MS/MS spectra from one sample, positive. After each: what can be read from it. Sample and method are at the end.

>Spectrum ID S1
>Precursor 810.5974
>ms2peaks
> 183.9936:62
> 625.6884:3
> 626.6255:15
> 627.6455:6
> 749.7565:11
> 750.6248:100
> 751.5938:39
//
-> Best ion formula, uncertain: C46H85NO8P+. Retention 57.3 min.

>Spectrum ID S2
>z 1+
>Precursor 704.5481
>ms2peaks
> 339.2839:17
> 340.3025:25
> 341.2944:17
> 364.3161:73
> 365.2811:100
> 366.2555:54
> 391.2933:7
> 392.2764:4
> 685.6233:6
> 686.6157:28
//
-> Best ion formula, uncertain: C39H77NO7P+. The selected precursor is its M+2 isotope peak. Retention 57.7 min.

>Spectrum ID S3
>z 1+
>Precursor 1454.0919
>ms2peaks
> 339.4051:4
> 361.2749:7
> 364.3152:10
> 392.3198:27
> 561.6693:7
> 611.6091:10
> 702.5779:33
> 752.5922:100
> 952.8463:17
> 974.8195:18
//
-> Best ion formula, uncertain: C80H156N2NaO14P2+. Another ion of the same compound would help confirm this. Some main peaks are unassigned, so the spectrum may be mixed. Retention 58.3 min.

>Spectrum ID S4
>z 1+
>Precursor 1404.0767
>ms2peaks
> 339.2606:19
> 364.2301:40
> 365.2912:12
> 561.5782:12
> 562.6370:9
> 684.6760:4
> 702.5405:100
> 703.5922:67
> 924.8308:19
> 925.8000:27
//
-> Best ion formula, uncertain: C78H153N2O14P2+. Another ion of the same compound would help confirm this. Some main peaks are unassigned, so the spectrum may be mixed. Retention 57.8 min.

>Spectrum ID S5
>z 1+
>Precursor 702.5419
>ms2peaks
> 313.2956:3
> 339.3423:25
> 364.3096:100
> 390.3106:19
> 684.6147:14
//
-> Best ion formula, uncertain: C39H77NO7P+. A better scan would help confirm this. (p = 0.70). Retention 57.6 min.
Annotated peaks: 390.3106 C25H42O3+•

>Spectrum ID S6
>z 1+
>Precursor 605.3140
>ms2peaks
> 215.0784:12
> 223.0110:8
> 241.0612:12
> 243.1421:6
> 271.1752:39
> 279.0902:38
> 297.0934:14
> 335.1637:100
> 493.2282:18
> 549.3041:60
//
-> Ion formula C33H51O6P2+; adduct and structure open. A better scan would help confirm this. Retention 57.7 min.

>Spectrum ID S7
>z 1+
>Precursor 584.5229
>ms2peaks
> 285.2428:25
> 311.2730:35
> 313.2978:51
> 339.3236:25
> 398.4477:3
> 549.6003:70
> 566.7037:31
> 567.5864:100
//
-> Best ion formula, uncertain: C35H70NO5+. Some main peaks are unassigned, so the spectrum may be mixed. Retention 58.5 min.

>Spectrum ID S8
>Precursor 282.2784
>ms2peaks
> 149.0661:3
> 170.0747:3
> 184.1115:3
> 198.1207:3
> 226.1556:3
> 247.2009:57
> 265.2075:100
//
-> Ion formula C18H36NO+; adduct and structure open. A better scan would help confirm this. Some main peaks are unassigned, so the spectrum may be mixed. Retention 58.5 min.

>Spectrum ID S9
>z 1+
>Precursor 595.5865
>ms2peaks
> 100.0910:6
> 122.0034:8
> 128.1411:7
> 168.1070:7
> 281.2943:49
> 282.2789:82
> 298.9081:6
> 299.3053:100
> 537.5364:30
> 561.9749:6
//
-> Ranked ion formulas (unconfirmed): C36H75N4O2+ (67% of fragment height). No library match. Retention 57.3 min.

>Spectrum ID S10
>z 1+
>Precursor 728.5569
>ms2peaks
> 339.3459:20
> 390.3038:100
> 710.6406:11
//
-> A weak lead: PE 36:1, C41H80NO8P, [M+H-H2O]+. A better scan would help confirm this. (p = 0.70). Retention 57.9 min.

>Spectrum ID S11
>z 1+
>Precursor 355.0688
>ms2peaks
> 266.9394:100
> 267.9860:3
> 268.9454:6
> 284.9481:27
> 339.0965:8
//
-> Likely inorganic or metal-containing ion. (p = 0.65). Retention 58.6 min.

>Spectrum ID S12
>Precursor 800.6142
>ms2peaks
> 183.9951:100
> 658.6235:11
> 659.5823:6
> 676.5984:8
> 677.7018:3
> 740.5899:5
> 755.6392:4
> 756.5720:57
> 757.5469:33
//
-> Best ion formula, uncertain: C45H87NO8P+. A better scan would help confirm this. Retention 57.6 min.

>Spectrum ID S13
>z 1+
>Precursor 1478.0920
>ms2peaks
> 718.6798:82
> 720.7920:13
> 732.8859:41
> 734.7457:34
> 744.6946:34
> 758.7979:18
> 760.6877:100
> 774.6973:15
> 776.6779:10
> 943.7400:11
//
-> Best ion formula, uncertain: C82H156N2NaO14P2+. Another ion of the same compound would help confirm this. Some main peaks are unassigned, so the spectrum may be mixed. Retention 57.7 min.

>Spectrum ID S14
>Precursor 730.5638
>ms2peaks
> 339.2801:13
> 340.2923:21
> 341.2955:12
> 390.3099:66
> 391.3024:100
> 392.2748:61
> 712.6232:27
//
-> Best ion formula, uncertain: C41H79NO7P+. The selected precursor is its M+2 isotope peak. Retention 58.1 min.

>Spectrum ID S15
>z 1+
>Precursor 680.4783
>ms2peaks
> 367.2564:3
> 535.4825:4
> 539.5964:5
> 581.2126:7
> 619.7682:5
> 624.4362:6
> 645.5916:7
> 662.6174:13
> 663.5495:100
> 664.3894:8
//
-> Best ion formula, uncertain: C42H67NO4P+. Another ion of the same compound would help confirm this. Some main peaks are unassigned, so the spectrum may be mixed. Retention 58.6 min.

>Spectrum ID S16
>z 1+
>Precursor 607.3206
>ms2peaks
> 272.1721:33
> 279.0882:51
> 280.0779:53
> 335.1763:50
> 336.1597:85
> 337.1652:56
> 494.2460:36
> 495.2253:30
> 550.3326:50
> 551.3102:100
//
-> Best ion formula, uncertain: C33H51O6P2+. The selected precursor is its M+2 isotope peak. Retention 57.8 min.

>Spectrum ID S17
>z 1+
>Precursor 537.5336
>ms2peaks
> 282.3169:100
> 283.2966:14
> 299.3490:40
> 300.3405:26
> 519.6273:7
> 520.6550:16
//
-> Best ion formula, uncertain: C34H69N2O2+. A better scan would help confirm this. Retention 57.3 min.

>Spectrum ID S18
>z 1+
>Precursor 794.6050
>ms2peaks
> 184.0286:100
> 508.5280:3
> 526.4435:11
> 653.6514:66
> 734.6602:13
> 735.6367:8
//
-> A weak lead: PC 38:3, C46H86NO8P, [M+H-H2O]+. A better scan would help confirm this. (p = 0.65). Retention 58.0 min.
Annotated peaks: 184.0286 C8H9O3P+•

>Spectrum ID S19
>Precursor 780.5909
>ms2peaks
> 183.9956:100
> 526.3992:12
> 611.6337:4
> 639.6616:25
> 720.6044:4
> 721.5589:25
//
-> Best ion formula, uncertain: C45H83NO7P+. A better scan would help confirm this. Retention 56.7 min.

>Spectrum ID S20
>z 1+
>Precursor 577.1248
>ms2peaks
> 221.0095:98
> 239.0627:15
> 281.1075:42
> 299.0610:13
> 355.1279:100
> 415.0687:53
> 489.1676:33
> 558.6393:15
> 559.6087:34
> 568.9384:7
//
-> Likely siloxane background ion. A better scan would help confirm this. (p = 0.93). Retention 58.6 min.

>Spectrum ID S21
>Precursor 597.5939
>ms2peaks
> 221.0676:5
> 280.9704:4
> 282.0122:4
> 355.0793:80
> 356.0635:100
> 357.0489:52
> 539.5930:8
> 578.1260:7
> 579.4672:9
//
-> Likely siloxane background ion. A better scan would help confirm this. (p = 0.93). Retention 57.5 min.

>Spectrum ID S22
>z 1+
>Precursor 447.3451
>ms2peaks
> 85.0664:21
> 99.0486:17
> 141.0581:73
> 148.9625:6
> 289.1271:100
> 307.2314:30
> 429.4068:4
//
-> Best ion formula, uncertain: C28H47O4+. A better scan would help confirm this. Some main peaks are unassigned, so the spectrum may be mixed. Retention 57.1 min.

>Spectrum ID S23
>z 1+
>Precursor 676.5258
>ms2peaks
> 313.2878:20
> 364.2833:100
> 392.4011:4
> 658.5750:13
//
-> A weak lead: PE O-32:1, C37H74NO7P, [M+H]+. (p = 0.66). Retention 57.5 min.
Annotated peaks: 364.2833 C22H38NO3+; 313.2878 C23H37+

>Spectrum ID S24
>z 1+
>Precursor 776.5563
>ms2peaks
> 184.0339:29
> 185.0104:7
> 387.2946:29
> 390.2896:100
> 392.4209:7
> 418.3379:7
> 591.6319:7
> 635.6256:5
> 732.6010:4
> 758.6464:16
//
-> Best ion formula, uncertain: C45H79NO7P+. (p = 0.71). Retention 57.1 min.

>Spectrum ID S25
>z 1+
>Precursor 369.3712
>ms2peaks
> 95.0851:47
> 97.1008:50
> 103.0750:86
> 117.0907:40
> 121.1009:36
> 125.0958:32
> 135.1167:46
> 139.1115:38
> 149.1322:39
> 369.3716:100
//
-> Best ion formula, uncertain: C24H49O2+. Likely class: Fatty Acyls. (p = 0.89). Retention 58.0 min.
Annotated peaks: 369.3716 C24H49O2+ (precursor); 149.1322 C11H17+; 139.1115 C9H15O+; 135.1167 C10H15+; 125.0958 C8H13O+; 121.1009 C9H13+; 117.0907 C6H13O2+; 103.0750 C5H11O2+; 97.1008 C7H13+; 95.0851 C7H11+

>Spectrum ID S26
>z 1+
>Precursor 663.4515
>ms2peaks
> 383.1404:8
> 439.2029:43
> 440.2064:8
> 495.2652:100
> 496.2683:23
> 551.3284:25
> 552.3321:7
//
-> [M+H]+ of C42H63O4P, probably Tris(2,4-di-tert-butylphenyl)phosphate, CC(C)(C)c1ccc(OP(=O)(Oc2ccc(C(C)(C)C)cc2C(C)(C)C)Oc2ccc(C(C)(C)C)cc2C(C)(C)C)c(C(C)(C)C)c1. Likely class: Organic phosphoric acids and derivatives. (p = 0.83). Retention 58.6 min.
Annotated peaks: 551.3284 C34H48O4P+; 495.2652 C30H40O4P+; 439.2029 C26H32O4P+; 383.1404 C22H24O4P+
Possible structures for C42H63O4P [M+H]+ (probability): 0.83 Tris(2,4-di-tert-butylphenyl)phosphate, CC(C)(C)c1ccc(OP(=O)(Oc2ccc(C(C)(C)C)cc2C(C)(C)C)Oc2ccc(C(C)(C)C)cc2C(C)(C)C)c(C(C)(C)C)c1; 0.17 other

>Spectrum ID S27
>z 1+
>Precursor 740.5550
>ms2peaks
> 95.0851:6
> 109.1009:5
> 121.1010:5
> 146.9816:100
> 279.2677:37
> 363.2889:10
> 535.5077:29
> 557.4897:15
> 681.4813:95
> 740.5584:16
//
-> Likely formula C40H80NO7P ([M+Na]+, ion C40H80NNaO7P+). Likely class: Glycerophospholipids. (p = 0.88). Retention 57.4 min.
Annotated peaks: 740.5584 C40H80NNaO7P+ (precursor); 681.4813 C37H71NaO7P+; 535.5077 C35H67O3+; 363.2889 C23H39O3+; 279.2677 C19H35O+; 146.9816 C2H5NaO4P+; 121.1010 C9H13+; 109.1009 C8H13+; 95.0851 C7H11+

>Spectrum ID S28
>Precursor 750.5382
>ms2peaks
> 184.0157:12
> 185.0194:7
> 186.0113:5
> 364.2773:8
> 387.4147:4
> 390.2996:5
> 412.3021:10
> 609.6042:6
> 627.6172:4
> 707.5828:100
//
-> Ion formula C41H78NNaO7P+; adduct and structure open. A better scan would help confirm this. Some main peaks are unassigned, so the spectrum may be mixed. Retention 58.2 min.

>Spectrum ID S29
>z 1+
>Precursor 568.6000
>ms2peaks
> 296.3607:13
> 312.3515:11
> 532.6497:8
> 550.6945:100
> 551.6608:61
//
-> Best ion formula, uncertain: C37H78NO2+. A better scan would help confirm this. Retention 57.1 min.

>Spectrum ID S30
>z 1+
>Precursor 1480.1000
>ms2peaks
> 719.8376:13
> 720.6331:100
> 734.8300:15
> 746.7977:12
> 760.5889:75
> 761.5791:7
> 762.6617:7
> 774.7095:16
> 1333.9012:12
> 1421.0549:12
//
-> Best ion formula, uncertain: C84H157N2O14P2+. Another ion of the same compound would help confirm this. Some main peaks are unassigned, so the spectrum may be mixed. Retention 57.8 min.

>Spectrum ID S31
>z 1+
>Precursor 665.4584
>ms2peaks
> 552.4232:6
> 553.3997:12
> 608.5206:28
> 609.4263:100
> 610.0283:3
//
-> Best ion formula, uncertain: C42H64O4P+. The selected precursor is its M+2 isotope peak. Retention 58.6 min.

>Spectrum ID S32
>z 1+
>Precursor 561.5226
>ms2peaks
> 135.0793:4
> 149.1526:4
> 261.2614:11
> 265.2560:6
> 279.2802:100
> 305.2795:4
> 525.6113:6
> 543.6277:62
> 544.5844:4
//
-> Best ion formula, uncertain: C37H69O3+. A better scan would help confirm this. Some main peaks are unassigned, so the spectrum may be mixed. Retention 57.8 min.

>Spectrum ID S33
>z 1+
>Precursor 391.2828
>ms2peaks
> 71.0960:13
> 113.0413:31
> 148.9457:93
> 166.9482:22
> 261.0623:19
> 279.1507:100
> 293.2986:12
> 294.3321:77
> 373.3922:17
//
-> Best ion formula, uncertain: C24H39O4+. A better scan would help confirm this. Some main peaks are unassigned, so the spectrum may be mixed. Retention 56.8 min.

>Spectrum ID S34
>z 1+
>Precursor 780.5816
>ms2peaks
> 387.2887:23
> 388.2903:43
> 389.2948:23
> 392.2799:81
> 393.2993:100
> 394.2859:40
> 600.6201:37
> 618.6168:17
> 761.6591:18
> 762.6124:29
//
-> Best ion formula, uncertain: C45H81NO7P+. The selected precursor is its M+2 isotope peak. (p = 0.60). Retention 58.4 min.

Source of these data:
Organism or sample type: Homo sapiens
Mass spectrometer: LTQ Orbitrap Velos
Sample: time: 24 hours; material: Calu-3 2B4 cells; method: lipidomics, positive mode; treatment: MERS-CoV delta4b mutant infection
Dataset: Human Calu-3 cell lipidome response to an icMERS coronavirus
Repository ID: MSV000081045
